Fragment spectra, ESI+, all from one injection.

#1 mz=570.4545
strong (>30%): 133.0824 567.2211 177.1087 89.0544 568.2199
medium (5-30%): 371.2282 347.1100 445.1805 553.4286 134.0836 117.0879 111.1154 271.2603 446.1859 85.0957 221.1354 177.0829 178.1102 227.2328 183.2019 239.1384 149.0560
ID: Tentative composition C29H64NO9+. Some main peaks are unassigned, so the spectrum may be mixed. RT 7.4 min.

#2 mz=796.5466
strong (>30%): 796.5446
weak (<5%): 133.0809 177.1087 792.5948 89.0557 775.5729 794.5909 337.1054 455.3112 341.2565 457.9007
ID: Tentative composition C44H79NO9P+. A better scan would help confirm this. RT 7.5 min.

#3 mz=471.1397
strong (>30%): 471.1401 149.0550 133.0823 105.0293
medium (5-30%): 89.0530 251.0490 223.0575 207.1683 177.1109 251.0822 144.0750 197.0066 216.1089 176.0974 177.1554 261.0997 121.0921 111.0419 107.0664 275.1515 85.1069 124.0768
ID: Tentative composition C23H28KO8+. A better scan would help confirm this. Some main peaks are unassigned, so the spectrum may be mixed. RT 7.3 min.

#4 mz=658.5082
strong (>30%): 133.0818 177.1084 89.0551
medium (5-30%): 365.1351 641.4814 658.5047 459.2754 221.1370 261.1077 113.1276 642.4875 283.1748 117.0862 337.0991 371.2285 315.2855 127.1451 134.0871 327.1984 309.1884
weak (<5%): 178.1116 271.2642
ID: Ion C33H72NO11+, likely [M+NH4]+ of C33H68O11; structure open. Some main peaks are unassigned, so the spectrum may be mixed. RT 7.3 min.

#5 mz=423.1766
strong (>30%): 423.1742 [precursor] 301.1411
medium (5-30%): 302.1419 105.0272 180.9870 203.1276 [C10H19O4+] 421.2740
weak (<5%): 161.1281 195.1004 [C11H15O3+] 162.9715 319.2225 163.0456 91.0464 321.1217 191.1470 107.0798 302.2203 334.1969 164.0732 420.1674 207.0356 215.0414
ID: Tentative composition C23H28NaO6+. (p = 0.81). RT 7.5 min.

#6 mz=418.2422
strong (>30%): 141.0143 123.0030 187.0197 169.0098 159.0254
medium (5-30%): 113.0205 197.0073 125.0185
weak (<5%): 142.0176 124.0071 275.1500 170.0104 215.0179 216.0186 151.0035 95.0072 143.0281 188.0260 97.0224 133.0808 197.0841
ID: Composition C20H36NO8+; not identified further. A better scan would help confirm this. Some main peaks are unassigned, so the spectrum may be mixed. RT 7.3 min.

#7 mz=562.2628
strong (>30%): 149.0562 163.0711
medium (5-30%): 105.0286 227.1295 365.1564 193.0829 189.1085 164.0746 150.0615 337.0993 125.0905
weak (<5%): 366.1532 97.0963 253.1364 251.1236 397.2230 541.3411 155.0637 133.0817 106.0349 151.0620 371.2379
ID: Tentative composition C29H40NO10+. Another ion of the same compound would help confirm this. Some main peaks are unassigned, so the spectrum may be mixed. RT 7.3 min.

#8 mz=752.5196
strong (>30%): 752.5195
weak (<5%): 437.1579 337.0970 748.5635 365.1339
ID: Tentative composition C42H75NO8P+. A better scan would help confirm this. RT 7.3 min.

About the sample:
Source: Homo sapiens
Instrument: maXis
Study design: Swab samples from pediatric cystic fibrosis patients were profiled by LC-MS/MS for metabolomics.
Clinical group: pediatric cystic fibrosis
Method: maXis LC-MS/MS
Dataset: Pediatric CF samples
MassIVE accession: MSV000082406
